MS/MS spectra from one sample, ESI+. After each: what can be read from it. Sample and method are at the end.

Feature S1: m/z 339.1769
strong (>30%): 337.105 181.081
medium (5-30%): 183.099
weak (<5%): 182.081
Tentative composition C16H28NaO6+. Some main peaks are unassigned, so the spectrum may be mixed. Observed at 108 s.

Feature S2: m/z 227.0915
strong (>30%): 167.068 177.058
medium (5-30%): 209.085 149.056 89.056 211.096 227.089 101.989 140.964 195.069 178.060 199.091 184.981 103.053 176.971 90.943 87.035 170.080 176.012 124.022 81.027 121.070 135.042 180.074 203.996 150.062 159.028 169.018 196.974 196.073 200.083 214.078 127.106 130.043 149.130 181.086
The ion is C11H15O5+. Observed at 22 s.

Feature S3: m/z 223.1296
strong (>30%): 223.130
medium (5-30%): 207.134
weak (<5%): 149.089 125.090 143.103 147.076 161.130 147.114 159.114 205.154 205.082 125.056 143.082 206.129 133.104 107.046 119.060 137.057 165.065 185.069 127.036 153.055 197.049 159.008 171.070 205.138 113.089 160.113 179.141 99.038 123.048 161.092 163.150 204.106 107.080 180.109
Neutral losses: CO2 to 179.141, CH2O2 + H2O to 159.114. Observed at 167 s.

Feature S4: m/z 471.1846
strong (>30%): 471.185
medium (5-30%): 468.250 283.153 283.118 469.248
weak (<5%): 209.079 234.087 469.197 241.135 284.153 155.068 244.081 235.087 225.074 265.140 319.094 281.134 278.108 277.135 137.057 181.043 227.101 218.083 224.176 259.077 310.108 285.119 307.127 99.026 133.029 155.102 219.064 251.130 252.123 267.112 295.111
Tentative composition C20H32NaO11+. This spectrum alone may not be enough to confirm it. Observed at 144 s.

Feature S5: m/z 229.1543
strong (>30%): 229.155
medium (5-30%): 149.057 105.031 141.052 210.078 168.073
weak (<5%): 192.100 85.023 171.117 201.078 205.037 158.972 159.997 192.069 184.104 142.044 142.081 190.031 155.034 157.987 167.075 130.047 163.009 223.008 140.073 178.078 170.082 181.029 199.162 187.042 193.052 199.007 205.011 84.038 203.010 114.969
Tentative composition C11H21N2O3+. This spectrum alone may not be enough to confirm it. Observed at 21 s.

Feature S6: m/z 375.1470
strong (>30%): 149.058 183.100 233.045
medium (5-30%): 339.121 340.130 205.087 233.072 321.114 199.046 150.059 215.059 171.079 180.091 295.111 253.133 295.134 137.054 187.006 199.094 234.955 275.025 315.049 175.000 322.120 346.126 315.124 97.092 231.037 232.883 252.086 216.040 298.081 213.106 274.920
Neutral losses: 3 H2O to 321.114. Tentative formulas, best first: C19H24N2O4P+ (score 0.18, explains 92%). Observed at 94 s.

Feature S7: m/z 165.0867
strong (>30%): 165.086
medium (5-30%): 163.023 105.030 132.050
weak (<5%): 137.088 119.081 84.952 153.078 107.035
Tentative composition C8H14NaO2+. This ion alone may not settle the call. Observed at 152 s.

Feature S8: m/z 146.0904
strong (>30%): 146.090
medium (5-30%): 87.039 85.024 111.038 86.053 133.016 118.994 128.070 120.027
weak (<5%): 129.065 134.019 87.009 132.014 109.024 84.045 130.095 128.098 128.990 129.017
No confident match or formula. Observed at 20 s.

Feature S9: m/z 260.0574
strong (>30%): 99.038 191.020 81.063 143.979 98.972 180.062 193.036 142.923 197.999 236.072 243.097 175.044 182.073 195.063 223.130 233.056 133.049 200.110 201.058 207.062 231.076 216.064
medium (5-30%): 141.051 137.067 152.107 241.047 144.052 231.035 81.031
Tentative composition C10H14NO5S+. This scan alone may not settle the call. Some main peaks are unassigned, so the spectrum may be mixed. Observed at 30 s.

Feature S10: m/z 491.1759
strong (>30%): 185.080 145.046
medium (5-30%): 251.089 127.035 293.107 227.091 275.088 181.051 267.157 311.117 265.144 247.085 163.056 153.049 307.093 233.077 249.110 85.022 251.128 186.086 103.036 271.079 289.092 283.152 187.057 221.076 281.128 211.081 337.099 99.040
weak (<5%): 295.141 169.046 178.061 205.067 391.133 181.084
Likely formula C21H30O13 ([M+H]+, ion C21H31O13+). Observed at 155 s.

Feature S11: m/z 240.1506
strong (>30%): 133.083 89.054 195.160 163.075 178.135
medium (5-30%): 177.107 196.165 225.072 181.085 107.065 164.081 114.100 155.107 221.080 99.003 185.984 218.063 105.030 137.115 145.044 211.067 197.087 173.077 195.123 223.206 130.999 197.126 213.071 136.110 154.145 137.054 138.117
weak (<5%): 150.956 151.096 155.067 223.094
Small ions: 114.100 C5H12N3+. Observed at 116 s.

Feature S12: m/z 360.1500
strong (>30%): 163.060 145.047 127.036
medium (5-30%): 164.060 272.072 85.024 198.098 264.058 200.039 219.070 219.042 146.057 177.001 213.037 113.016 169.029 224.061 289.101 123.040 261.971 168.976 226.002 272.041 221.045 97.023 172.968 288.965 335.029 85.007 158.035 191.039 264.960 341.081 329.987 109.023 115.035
Likely formula C12H22O11 ([M+NH4]+, ion C12H26NO11+). Some main peaks are unassigned, so the spectrum may be mixed. Observed at 18 s.

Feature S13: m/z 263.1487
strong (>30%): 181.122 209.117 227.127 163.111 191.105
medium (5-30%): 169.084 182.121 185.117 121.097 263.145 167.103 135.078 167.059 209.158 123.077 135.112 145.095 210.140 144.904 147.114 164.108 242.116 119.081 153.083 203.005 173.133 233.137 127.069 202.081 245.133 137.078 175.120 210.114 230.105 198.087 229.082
Likely formula C12H22O6 ([M+H]+, ion C12H23O6+). (p = 0.83). Observed at 146 s.
Peaks:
- 263.145 C12H23O6+ (precursor)
- 233.137 C11H21O5+ (loss of CH2O)
- 227.127 C12H19O4+ (loss of 2 H2O)
- 209.117 C12H17O3+ (loss of 3 H2O)
- 191.105 C12H15O2+ (loss of H8O4)
- 185.117 C10H17O3+ (loss of C2H6O3)
- 181.122 C11H17O2+ (loss of CH6O4)
- 169.084 C9H13O3+ (loss of C3H10O3)
- 163.111 C11H15O+ (loss of CH8O5)
- 135.078 C9H11O+ (loss of C3H12O5)

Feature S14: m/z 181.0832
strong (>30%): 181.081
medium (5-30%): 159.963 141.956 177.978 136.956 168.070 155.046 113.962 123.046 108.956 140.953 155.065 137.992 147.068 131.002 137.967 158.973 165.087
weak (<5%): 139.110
The ion is C8H14NaO3+. This ion alone may not settle the call. Observed at 67 s.

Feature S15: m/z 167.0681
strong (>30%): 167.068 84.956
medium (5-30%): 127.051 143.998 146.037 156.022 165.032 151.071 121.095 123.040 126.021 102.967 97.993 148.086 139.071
Tentative composition C7H12NaO3+. This ion alone may not settle the call. Observed at 112 s.

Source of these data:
Species: Homo sapiens
MS platform: maXis
Study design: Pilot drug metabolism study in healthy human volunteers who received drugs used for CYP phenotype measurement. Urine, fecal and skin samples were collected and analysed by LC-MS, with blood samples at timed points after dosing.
Material: skin
Clinical group: healthy
Data set: DrugMetabolism
